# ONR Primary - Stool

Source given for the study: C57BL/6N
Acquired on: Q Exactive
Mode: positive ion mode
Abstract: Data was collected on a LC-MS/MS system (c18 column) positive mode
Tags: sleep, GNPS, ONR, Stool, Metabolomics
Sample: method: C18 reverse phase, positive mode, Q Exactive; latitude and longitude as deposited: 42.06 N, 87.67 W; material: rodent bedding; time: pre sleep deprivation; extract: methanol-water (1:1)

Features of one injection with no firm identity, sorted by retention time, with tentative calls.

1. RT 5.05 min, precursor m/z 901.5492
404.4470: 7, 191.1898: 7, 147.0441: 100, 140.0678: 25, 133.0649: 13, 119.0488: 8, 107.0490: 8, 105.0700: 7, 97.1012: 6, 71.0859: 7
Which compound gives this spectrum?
Small ions: 107.0490 C7H7O+, 105.0700 C8H9+, 97.1012 C7H13+, 71.0859 C5H11+.

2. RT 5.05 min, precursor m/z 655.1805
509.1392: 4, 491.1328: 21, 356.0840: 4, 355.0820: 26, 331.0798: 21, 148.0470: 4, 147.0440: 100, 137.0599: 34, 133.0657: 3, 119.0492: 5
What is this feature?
Ion C36H31O12+, likely [M+H]+ of C36H30O12; structure open.
Peak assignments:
- 509.1392 C34H21O5+
- 491.1328 C27H23O9+
- 355.0820 C19H15O7+
- 331.0798 C17H15O7+
- 147.0440 C9H7O2+
- 137.0599 C8H9O2+
- 119.0492 C8H7O+

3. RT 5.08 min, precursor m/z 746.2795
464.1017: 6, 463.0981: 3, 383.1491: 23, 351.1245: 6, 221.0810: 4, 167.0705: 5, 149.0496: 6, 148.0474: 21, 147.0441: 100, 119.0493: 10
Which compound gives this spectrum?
Ion C40H44NO13+, likely [M+NH4]+ of C40H40O13; structure open. This scan alone may not settle the call.
Peak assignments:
- 383.1491 C22H23O6+
- 167.0705 C9H11O3+
- 147.0441 C9H7O2+
- 119.0493 C8H7O+
Candidates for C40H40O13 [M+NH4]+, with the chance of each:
- COc1cc(C2OC(c3cc(OC)c(O)c(OC)c3)C(COC(=O)C=Cc3ccc(O)cc3)C2COC(=O)C=Cc2ccc(O)cc2)cc(OC)c1O 0.26
- COc1cc(C2OC(c3cc(OC)c(O)c(OC)c3)C(COC(=O)C=Cc3ccc(O)cc3)C2COC(=O)C=Cc2ccc(O)cc2)cc(CO)c1O 0.05
- none of these 0.69

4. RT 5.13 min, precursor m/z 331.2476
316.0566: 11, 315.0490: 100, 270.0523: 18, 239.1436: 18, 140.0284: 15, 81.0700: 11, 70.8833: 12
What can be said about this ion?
Ion formula probably C18H35O5+. This scan alone may not settle the call.

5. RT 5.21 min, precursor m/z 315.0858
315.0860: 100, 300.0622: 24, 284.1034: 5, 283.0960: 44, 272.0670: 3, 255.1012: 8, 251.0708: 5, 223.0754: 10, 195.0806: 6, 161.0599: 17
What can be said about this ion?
The ion is C17H15O6+.
Peak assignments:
- 315.0860 C17H15O6+ (precursor)
- 300.0622 C16H12O6+•
- 251.0708 C16H11O3+ loss of CH2O2 + H2O
- 223.0754 C15H11O2+ loss of C2H4O4
- 195.0806 C14H11O+
- 161.0599 C10H9O2+

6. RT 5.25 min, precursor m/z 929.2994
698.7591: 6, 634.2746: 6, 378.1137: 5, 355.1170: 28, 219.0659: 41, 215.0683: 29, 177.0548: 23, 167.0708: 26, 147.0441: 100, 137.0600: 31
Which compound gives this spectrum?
Small ions: 167.0708 C9H11O3+, 137.0600 C8H9O2+.

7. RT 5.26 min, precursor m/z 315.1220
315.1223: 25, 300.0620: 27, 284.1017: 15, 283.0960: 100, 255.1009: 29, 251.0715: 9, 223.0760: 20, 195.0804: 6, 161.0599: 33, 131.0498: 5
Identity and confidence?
Mass differences fit CH4O to 283.0960, C2H4O2 to 255.1009. Formula candidates: C18H19O5+ (58% of fragment height). Top candidate: [M+H]+ of C18H18O5. If C18H19O5+: fragments: 283.0960 C17H15O4+, 255.1009 C16H15O3+, 223.0760 C15H11O2+, 195.0804 C14H11O+, 161.0599 C10H9O2+, 131.0498 C9H7O+.

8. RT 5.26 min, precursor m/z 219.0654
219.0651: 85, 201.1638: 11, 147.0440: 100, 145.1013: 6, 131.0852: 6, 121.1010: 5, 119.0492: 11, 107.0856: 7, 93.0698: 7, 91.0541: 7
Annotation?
Ion formula probably C12H11O4+.
Peak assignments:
- 219.0651 C12H11O4+ (precursor)
- 147.0440 C9H7O2+ loss of C3H4O2
- 131.0852 C10H11+ loss of C2O4
- 119.0492 C8H7O+
- 91.0541 C7H7+

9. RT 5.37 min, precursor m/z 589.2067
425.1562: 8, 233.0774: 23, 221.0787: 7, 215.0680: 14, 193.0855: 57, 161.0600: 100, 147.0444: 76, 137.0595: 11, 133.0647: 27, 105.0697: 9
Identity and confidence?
Ion formula probably C31H34NaO10+.
Peak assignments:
- 425.1562 C22H26NaO7+
- 233.0774 C11H14NaO4+
- 221.0787 C10H14NaO4+
- 215.0680 C11H12NaO3+
- 193.0855 C11H13O3+
- 161.0600 C10H9O2+
- 147.0444 C9H7O2+
- 137.0595 C8H9O2+
- 133.0647 C9H9O+
- 105.0697 C8H9+

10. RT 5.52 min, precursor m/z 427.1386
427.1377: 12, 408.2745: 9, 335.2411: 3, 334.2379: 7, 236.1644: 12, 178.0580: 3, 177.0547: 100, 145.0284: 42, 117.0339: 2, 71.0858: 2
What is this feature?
Ion formula probably C23H23O8+.
Peak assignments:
- 427.1377 C23H23O8+ (precursor)
- 177.0547 C10H9O3+
- 145.0284 C9H5O2+
Candidates, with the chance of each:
- Diferuloyl glycerol, COc1cc(C=CC(=O)OCC(O)COC(=O)C=Cc2ccc(O)c(OC)c2)ccc1O as [M+H-H2O]+ 0.24
- COc1cc(C=CC(=O)C(CC(=O)O)=C(O)C=Cc2ccc(O)c(OC)c2)ccc1O as [M+H]+ 0.05
- 1,2-diferuloyl-glycerol, COc1cc(C=CC(=O)OCC(CO)OC(=O)C=Cc2ccc(O)c(OC)c2)ccc1O as [M+H-H2O]+ 0.04
- none of these 0.67

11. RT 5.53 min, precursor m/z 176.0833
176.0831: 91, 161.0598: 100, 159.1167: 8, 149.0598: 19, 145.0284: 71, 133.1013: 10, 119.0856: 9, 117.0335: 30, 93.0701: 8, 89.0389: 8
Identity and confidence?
Small ions: 119.0856 C9H11+, 93.0701 C7H9+, 89.0389 C7H5+.

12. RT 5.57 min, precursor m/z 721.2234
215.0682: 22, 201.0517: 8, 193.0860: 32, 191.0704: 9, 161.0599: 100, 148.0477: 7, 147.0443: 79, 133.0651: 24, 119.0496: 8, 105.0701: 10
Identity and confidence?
Tentatively Dadahol A, COc1cc(C(O)C(COC(=O)C=Cc2ccc(O)cc2)Oc2c(OC)cc(C=CCOC(=O)C=Cc3ccc(O)cc3)cc2OC)ccc1O (C39H38O12, [M+Na]+).
Peak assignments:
- 215.0682 C11H12NaO3+
- 201.0517 C10H10NaO3+
- 193.0860 C11H13O3+
- 191.0704 C11H11O3+
- 161.0599 C10H9O2+
- 147.0443 C9H7O2+
- 133.0651 C9H9O+
- 119.0496 C8H7O+
- 105.0701 C8H9+
Candidates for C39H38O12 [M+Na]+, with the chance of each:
- Dadahol A, COc1cc(C(O)C(COC(=O)C=Cc2ccc(O)cc2)Oc2c(OC)cc(C=CCOC(=O)C=Cc3ccc(O)cc3)cc2OC)ccc1O 0.64
- COc1cc(C(OC(=O)C=Cc2ccc(O)cc2)C(COC(=O)C=Cc2ccc(O)cc2)Oc2c(OC)cc(C=CCO)cc2OC)ccc1O (in silico) 0.03
- none of these 0.33

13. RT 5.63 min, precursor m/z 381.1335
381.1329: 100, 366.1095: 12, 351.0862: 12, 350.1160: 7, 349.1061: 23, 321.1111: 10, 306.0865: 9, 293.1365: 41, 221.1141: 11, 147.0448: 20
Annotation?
Ion formula probably C22H21O6+. This scan alone may not settle the call.
Peak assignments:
- 381.1329 C22H21O6+ (precursor)
- 366.1095 C21H18O6+•
- 351.0862 C20H15O6+ loss of C2H6
- 350.1160 C21H18O5+•
- 349.1061 C21H17O5+ loss of CH4O
- 321.1111 C20H17O4+ loss of C2H4O2
- 147.0448 C9H7O2+

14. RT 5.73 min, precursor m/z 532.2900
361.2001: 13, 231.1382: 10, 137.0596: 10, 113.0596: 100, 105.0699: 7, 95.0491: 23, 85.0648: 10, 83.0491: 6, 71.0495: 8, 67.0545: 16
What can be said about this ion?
[M+NH4]+ of C29H38O8; probably iso-Roridine E, CC1=CC(=O)OCC23CCC(C)=CC2OC2CC(OC(=O)C=CC=CC(C(C)O)OCC1)C3(C)C21CO1 or a near isomer.
Peak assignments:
- 361.2001 C21H29O5+
- 231.1382 C15H19O2+
- 137.0596 C8H9O2+
- 113.0596 C6H9O2+
- 105.0699 C8H9+
- 95.0491 C6H7O+
- 85.0648 C5H9O+
- 83.0491 C5H7O+
- 71.0495 C4H7O+
- 67.0545 C5H7+
Candidates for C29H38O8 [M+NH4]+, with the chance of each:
- iso-Roridine E, CC1=CC(=O)OCC23CCC(C)=CC2OC2CC(OC(=O)C=CC=CC(C(C)O)OCC1)C3(C)C21CO1 0.39
- Isororidin p, CC1=CC(=O)OCC23CCC(C)=CC2OC2CC(OC(=O)C=CC=CC(O)C(C)OCC1)C3(C)C21CO1 0.10
- Miophytocen B, C=C1CCC23COC(=O)C=C(C)CCOC(C(C)O)C=CC=CC(=O)OC4CC5OC2C1CC5(O)C43C 0.08
- CC1=CC(=O)OCC23CCC(C)=CC2OC2CC(OC(=O)C=CC=CC(C(C)O)OCC1)C3(C)C1OC21 0.08
- none of these 0.35

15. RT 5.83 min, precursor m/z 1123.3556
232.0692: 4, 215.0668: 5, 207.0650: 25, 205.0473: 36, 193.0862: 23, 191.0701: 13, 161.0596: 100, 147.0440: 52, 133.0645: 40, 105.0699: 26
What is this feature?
Ion formula probably C60H60NaO20+.
Peak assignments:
- 215.0668 C11H12NaO3+
- 207.0650 C11H11O4+
- 205.0473 C9H10NaO4+
- 193.0862 C11H13O3+
- 191.0701 C11H11O3+
- 161.0596 C10H9O2+
- 147.0440 C9H7O2+
- 133.0645 C9H9O+
- 105.0699 C8H9+
